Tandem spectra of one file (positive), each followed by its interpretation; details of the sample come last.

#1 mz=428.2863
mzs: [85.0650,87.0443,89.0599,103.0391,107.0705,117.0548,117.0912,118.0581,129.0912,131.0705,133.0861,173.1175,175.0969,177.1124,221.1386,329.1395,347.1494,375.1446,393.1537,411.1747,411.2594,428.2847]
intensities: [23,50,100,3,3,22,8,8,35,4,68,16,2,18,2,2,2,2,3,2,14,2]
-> Tentatively C=CCOCCOCCOCCOCCOCCOCCOCCOCCO or a related isomer (C19H38O9, [M+NH4]+). Class: Organooxygen compounds. RT 313 s.
Annotated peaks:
85.0650 = C5H9O+
87.0443 = C4H7O2+
89.0599 = C4H9O2+
117.0548 = C5H9O3+
117.0912 = C6H13O2+
129.0912 = C7H13O2+
131.0705 = C6H11O3+
133.0861 = C6H13O3+
173.1175 = C9H17O3+
177.1124 = C8H17O4+
411.2594 = C19H39O9+
428.2847 = C19H42NO9+ precursor
Structure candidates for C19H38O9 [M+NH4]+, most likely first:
49% C=CCOCCOCCOCCOCCOCCOCCOCCOCCO
5% C=C(C)OCCOCCOCCOCCOCCOCCOCCOCCO
46% other

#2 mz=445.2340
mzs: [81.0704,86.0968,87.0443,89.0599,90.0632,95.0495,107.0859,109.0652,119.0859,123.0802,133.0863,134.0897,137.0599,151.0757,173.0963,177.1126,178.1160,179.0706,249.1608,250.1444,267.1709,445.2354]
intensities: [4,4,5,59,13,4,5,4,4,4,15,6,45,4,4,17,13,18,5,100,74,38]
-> Ranked ion formulas (unconfirmed): C24H33N2O6+, score 0.61. The first would be C24H32N2O6 as [M+H]+. If C24H33N2O6+: peaks explained: 267.1709 C14H23N2O3+, 250.1444 C14H20NO3+, 249.1608 C14H21N2O2+, 179.0706 C10H11O3+, 151.0757 C9H11O2+, 137.0599 C8H9O2+, 109.0652 C7H9O+, 107.0859 C8H11+, 95.0495 C6H7O+, 87.0443 C4H7O2+. RT 329 s.

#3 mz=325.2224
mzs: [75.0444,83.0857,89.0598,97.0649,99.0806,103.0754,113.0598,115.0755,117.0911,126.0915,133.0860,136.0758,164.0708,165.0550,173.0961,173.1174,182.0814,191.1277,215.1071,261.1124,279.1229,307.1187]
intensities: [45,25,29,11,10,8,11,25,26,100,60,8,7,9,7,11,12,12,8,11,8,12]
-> Ion C15H33O7+, likely [M+H]+ of C15H32O7; structure open. RT 270 s.
Annotated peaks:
75.0444 = C3H7O2+
83.0857 = C6H11+
89.0598 = C4H9O2+
97.0649 = C6H9O+
99.0806 = C6H11O+
103.0754 = C5H11O2+
113.0598 = C6H9O2+
115.0755 = C6H11O2+
117.0911 = C6H13O2+
133.0860 = C6H13O3+
173.0961 = C12H13O+
173.1174 = C9H17O3+
191.1277 = C9H19O4+

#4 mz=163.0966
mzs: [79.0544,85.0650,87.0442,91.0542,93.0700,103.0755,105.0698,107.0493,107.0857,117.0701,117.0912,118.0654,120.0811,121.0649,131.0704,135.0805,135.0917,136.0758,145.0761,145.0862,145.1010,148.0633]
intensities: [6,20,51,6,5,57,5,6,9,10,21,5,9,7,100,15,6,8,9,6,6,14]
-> Mass differences fit CH4O to 131.0704, CH2O2 to 117.0912, C2H4O2 to 103.0755. Ranked ion formulas (unconfirmed): C7H15O4+, score 0.95. The first would be C7H14O4 as [M+H]+. If C7H15O4+: peaks explained: 145.0862 C7H13O3+, 131.0704 C6H11O3+, 117.0912 C6H13O2+, 103.0755 C5H11O2+, 91.0542 C7H7+, 87.0442 C4H7O2+, 85.0650 C5H9O+, 79.0544 C6H7+. RT 189 s.

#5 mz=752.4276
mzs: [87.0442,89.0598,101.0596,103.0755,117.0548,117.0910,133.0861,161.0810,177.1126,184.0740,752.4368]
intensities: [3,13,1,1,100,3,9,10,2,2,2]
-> [M+NH4]+ of C32H62O18; best candidate, uncertain: COC(=O)COCCOCCOCCOCCOCCOCCOCCOCCOCCOCCOCCOCCOCCOCC(=O)OC. Class: Carboxylic acids and derivatives. RT 372 s.
Annotated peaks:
89.0598 = C4H9O2+
117.0548 = C5H9O3+
133.0861 = C6H13O3+
161.0810 = C7H13O4+
752.4368 = C32H66NO18+ precursor
Structure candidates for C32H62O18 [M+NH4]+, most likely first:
62% COC(=O)COCCOCCOCCOCCOCCOCCOCCOCCOCCOCCOCCOCCOCCOCC(=O)OC
11% O=C(O)CCOCCOCCOCCOCCOCCOCCOCCOCCOCCOCCOCCOCCOCCOCCC(=O)O
27% other

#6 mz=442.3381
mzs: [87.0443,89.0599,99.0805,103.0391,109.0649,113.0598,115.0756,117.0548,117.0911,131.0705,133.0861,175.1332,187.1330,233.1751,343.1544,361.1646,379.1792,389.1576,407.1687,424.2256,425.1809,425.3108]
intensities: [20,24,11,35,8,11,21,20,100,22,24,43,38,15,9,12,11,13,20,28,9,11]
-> [M+NH4]+ of C21H44O8; probably PPG (7), CC(O)COC(C)COC(C)COC(C)COC(C)COC(C)COC(C)CO or a near isomer. Class: Organooxygen compounds. RT 354 s.
Annotated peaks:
87.0443 = C4H7O2+
89.0599 = C4H9O2+
99.0805 = C6H11O+
103.0391 = C4H7O3+
109.0649 = C7H9O+
113.0598 = C6H9O2+
115.0756 = C6H11O2+
117.0548 = C5H9O3+
117.0911 = C6H13O2+
131.0705 = C6H11O3+
133.0861 = C6H13O3+
175.1332 = C9H19O3+
187.1330 = C10H19O3+
233.1751 = C12H25O4+
425.3108 = C21H45O8+
Structure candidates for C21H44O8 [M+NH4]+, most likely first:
50% PPG (7), CC(O)COC(C)COC(C)COC(C)COC(C)COC(C)COC(C)CO
4% CC(O)COCC(C)OCC(C)OCC(C)OCC(C)OCC(C)OCC(C)O
46% other

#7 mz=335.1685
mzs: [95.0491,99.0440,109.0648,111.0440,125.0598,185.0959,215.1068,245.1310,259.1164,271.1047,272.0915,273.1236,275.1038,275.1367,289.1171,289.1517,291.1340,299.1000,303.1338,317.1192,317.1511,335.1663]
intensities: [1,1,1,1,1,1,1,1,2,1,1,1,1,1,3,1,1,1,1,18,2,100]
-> The ion is C13H28NaO8+. This ion alone may not settle the call. RT 162 s.

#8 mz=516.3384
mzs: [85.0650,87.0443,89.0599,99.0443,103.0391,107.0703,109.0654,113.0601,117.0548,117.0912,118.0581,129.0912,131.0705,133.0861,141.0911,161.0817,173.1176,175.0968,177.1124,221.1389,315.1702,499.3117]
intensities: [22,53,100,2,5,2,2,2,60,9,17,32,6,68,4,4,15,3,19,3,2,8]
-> [M+NH4]+ of C23H46O11; best candidate, uncertain: C=CCOCCOCCOCCOCCOCCOCCOCCOCCOCCOCCO. Class: Organooxygen compounds. RT 334 s.
Annotated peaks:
85.0650 = C5H9O+
87.0443 = C4H7O2+
89.0599 = C4H9O2+
103.0391 = C4H7O3+
117.0548 = C5H9O3+
117.0912 = C6H13O2+
129.0912 = C7H13O2+
131.0705 = C6H11O3+
133.0861 = C6H13O3+
141.0911 = C8H13O2+
173.1176 = C9H17O3+
177.1124 = C8H17O4+
499.3117 = C23H47O11+
Structure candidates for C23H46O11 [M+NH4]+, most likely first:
59% C=CCOCCOCCOCCOCCOCCOCCOCCOCCOCCOCCO
41% other

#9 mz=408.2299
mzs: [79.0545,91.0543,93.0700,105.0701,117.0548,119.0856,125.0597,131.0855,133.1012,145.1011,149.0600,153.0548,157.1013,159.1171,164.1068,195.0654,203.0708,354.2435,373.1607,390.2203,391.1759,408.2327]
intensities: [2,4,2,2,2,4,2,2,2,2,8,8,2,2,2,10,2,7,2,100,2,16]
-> Ion C23H35ClNO3+, likely [M+H]+ of C23H34ClNO3; structure open. RT 377 s.
Annotated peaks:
149.0600 = C9H9O2+
153.0548 = C8H9O3+
354.2435 = C23H32NO2+
390.2203 = C23H33ClNO2+
408.2327 = C23H35ClNO3+ precursor
Structure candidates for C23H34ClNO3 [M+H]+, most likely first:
12% Pinnarine, CC1=CCC2CCCC3(CCCC3C(C)C=CC(O)C=C(Cl)CCOC1=O)N2
5% CC1C=CC(O)C=C(Cl)CCOC(=O)C2CCC3CCCC4(CCCC14)N3C2
83% other

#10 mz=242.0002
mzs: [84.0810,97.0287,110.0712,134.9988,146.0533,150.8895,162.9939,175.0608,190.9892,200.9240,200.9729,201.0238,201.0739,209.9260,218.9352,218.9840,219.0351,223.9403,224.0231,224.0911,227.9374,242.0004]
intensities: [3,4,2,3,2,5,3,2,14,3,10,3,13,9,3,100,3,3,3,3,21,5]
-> Reads as inorganic or metal-containing ion. RT 52 s.

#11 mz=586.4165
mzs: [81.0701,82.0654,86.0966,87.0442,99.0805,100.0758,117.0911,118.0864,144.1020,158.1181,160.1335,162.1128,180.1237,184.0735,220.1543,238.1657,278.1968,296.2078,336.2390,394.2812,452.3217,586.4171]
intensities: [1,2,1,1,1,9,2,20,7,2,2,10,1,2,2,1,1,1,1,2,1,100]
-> Ranked ion formulas (unconfirmed): C28H60NO11+, score 0.75. If C28H60NO11+: main product ions: 452.3217 C22H46NO8+, 394.2812 C19H40NO7+, 336.2390 C16H34NO6+, 296.2078 C13H30NO6+, 278.1968 C13H28NO5+, 238.1657 C10H24NO5+, 220.1543 C10H22NO4+, 180.1237 C7H18NO4+, 162.1128 C7H16NO3+, 160.1335 C8H18NO2+, 158.1181 C8H16NO2+, 144.1020 C7H14NO2+, 118.0864 C5H12NO2+, 117.0911 C6H13O2+, 100.0758 C5H10NO+, 99.0805 C6H11O+, 87.0442 C4H7O2+, 86.0966 C5H12N+, 82.0654 C5H8N+, 81.0701 C6H9+. RT 359 s.

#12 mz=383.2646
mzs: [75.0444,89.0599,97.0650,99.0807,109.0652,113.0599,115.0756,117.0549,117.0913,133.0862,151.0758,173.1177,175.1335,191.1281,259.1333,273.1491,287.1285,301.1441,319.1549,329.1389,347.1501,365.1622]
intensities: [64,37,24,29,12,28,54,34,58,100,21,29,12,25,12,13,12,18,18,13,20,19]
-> Ion C18H39O8+, likely [M+H]+ of C18H38O8; structure open. Class: Organooxygen compounds. RT 315 s.
Annotated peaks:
75.0444 = C3H7O2+
89.0599 = C4H9O2+
97.0650 = C6H9O+
99.0807 = C6H11O+
109.0652 = C7H9O+
113.0599 = C6H9O2+
115.0756 = C6H11O2+
117.0549 = C5H9O3+
117.0913 = C6H13O2+
133.0862 = C6H13O3+
151.0758 = C9H11O2+
173.1177 = C9H17O3+
175.1335 = C9H19O3+
191.1281 = C9H19O4+

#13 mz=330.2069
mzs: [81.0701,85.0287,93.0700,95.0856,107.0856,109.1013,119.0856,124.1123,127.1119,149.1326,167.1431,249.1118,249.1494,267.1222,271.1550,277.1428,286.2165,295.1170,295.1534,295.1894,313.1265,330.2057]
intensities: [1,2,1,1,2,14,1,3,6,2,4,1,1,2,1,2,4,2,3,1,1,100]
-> Ion formula probably C20H28NO3+. RT 349 s.
Annotated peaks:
81.0701 = C6H9+
85.0287 = C4H5O2+
93.0700 = C7H9+
95.0856 = C7H11+
107.0856 = C8H11+
109.1013 = C8H13+
119.0856 = C9H11+
124.1123 = C8H14N+
127.1119 = C8H15O+
149.1326 = C11H17+
167.1431 = C11H19O+
249.1494 = C15H21O3+
286.2165 = C19H28NO+
330.2057 = C20H28NO3+ precursor

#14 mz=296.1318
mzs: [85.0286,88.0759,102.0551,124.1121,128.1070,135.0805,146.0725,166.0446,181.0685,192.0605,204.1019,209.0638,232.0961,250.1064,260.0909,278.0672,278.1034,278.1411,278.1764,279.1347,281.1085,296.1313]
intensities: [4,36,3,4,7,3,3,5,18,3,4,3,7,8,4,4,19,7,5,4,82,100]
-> Ion C15H22NO3S+, likely [M+H]+ of C15H21NO3S; structure open. RT 157 s.
Annotated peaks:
85.0286 = C4H5O2+
88.0759 = C4H10NO+
102.0551 = C4H8NO2+
124.1121 = C8H14N+
128.1070 = C7H14NO+
135.0805 = C9H11O+
181.0685 = C10H13OS+
204.1019 = C12H14NO2+
209.0638 = C11H13O2S+
281.1085 = C14H19NO3S+•
296.1313 = C15H22NO3S+ precursor

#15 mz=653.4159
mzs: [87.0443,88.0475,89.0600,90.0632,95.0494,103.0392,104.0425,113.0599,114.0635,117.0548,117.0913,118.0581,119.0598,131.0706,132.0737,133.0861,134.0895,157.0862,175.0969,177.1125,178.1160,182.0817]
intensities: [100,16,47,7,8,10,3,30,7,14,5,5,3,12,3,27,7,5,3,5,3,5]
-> [M+NH4]+ of C28H58O15; best candidate, uncertain: HO-PEG14-OH, OCCOCCOCCOCCOCCOCCOCCOCCOCCOCCOCCOCCOCCOCCO. Class: Organooxygen compounds. What was isolated is the M+1 isotope of that ion. RT 321 s.

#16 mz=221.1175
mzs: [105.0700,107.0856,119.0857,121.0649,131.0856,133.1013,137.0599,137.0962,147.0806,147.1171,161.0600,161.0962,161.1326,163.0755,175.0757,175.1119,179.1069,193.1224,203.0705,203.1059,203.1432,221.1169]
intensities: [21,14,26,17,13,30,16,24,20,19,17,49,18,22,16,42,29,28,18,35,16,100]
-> Ion C13H17O3+, likely [M+H]+ of C13H16O3; structure open. RT 368 s.
Annotated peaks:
105.0700 = C8H9+
107.0856 = C8H11+
119.0857 = C9H11+
121.0649 = C8H9O+
131.0856 = C10H11+
133.1013 = C10H13+
137.0599 = C8H9O2+
137.0962 = C9H13O+
147.0806 = C10H11O+
147.1171 = C11H15+
161.0600 = C10H9O2+
161.0962 = C11H13O+
163.0755 = C10H11O2+
175.0757 = C11H11O2+
175.1119 = C12H15O+
179.1069 = C11H15O2+
193.1224 = C12H17O2+
221.1169 = C13H17O3+ precursor

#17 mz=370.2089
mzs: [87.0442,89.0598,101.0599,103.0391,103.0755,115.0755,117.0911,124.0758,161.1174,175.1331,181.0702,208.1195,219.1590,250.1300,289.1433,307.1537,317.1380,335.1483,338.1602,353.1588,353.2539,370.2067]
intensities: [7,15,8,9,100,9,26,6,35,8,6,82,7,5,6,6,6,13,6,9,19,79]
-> Small ions: 161.1174 C8H17O3+, 124.0758 C7H10NO+, 117.0911 C6H13O2+, 115.0755 C6H11O2+, 103.0755 C5H11O2+, 103.0391 C4H7O3+, 101.0599 C5H9O2+, 89.0598 C4H9O2+, 87.0442 C4H7O2+. RT 339 s.

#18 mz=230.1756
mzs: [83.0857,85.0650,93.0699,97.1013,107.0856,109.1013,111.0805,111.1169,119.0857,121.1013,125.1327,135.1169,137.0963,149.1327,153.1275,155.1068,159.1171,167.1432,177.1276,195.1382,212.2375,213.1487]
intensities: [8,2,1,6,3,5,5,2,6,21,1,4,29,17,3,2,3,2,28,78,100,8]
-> Ion C12H24NO3+, likely [M+NH4]+ of C12H20O3; structure open. Class: Lactones. RT 407 s.
Annotated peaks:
83.0857 = C6H11+
97.1013 = C7H13+
109.1013 = C8H13+
111.0805 = C7H11O+
119.0857 = C9H11+
121.1013 = C9H13+
135.1169 = C10H15+
137.0963 = C9H13O+
149.1327 = C11H17+
177.1276 = C12H17O+
195.1382 = C12H19O2+
213.1487 = C12H21O3+

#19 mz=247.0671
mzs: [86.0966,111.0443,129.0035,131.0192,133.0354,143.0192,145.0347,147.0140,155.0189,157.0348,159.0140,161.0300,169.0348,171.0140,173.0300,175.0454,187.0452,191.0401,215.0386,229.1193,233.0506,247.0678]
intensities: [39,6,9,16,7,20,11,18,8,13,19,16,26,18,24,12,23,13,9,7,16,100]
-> Mass differences fit C2H4O2 to 187.0452. RT 55 s.

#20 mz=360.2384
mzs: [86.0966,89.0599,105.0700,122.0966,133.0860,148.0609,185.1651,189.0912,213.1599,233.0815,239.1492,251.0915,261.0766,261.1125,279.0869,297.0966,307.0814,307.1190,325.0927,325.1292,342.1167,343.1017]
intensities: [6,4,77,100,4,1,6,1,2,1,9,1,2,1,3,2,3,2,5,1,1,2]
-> Ion formula probably C18H34NO6+. RT 138 s.
Annotated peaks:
89.0599 = C4H9O2+
105.0700 = C8H9+
239.1492 = C10H23O6+

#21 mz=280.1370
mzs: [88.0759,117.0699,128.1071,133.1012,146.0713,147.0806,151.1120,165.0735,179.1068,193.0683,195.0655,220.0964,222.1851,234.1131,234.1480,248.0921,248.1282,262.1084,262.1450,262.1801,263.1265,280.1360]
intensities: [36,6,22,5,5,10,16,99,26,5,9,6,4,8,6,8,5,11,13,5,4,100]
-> Likely 2-Methyl-4'-(methylthio)-2-morpholinopropiophenone, CSc1ccc(C(=O)C(C)(C)N2CCOCC2)cc1 (C15H21NO2S, [M+H]+). RT 338 s.
Annotated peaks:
88.0759 = C4H10NO+ (*N1CCOCC1)
117.0699 = C9H9+
128.1071 = C7H14NO+ (*C(C)(C)N1CCOCC1)
133.1012 = C10H13+
147.0806 = C10H11O+
151.1120 = C10H15O+
165.0735 = C10H13S+
179.1068 = C11H15O2+
193.0683 = C11H13OS+ (*C(C)(C)C(=O)c1ccc(SC)cc1)
280.1360 = C15H22NO2S+ precursor
Structure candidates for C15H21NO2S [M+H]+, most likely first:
80% 2-Methyl-4'-(methylthio)-2-morpholinopropiophenone, CSc1ccc(C(=O)C(C)(C)N2CCOCC2)cc1
4% CC(C)(C(=O)c1ccc(CS)cc1)N1CCOCC1
16% other

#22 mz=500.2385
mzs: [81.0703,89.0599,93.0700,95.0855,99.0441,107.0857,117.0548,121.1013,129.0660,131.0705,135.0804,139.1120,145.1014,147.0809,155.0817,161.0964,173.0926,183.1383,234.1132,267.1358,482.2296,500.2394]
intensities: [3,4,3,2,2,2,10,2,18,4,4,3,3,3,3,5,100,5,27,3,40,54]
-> Ion formula probably C26H34N3O7+. Class: Benzene and substituted derivatives. RT 418 s.
Annotated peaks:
117.0548 = C5H9O3+
129.0660 = C5H9N2O2+
161.0964 = C11H13O+
173.0926 = C7H13N2O3+
183.1383 = C11H19O2+
234.1132 = C13H16NO3+
482.2296 = C26H32N3O6+
500.2394 = C26H34N3O7+ precursor

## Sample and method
Source given for the study: environmental samples
Acquired on: Q Exactive
Material: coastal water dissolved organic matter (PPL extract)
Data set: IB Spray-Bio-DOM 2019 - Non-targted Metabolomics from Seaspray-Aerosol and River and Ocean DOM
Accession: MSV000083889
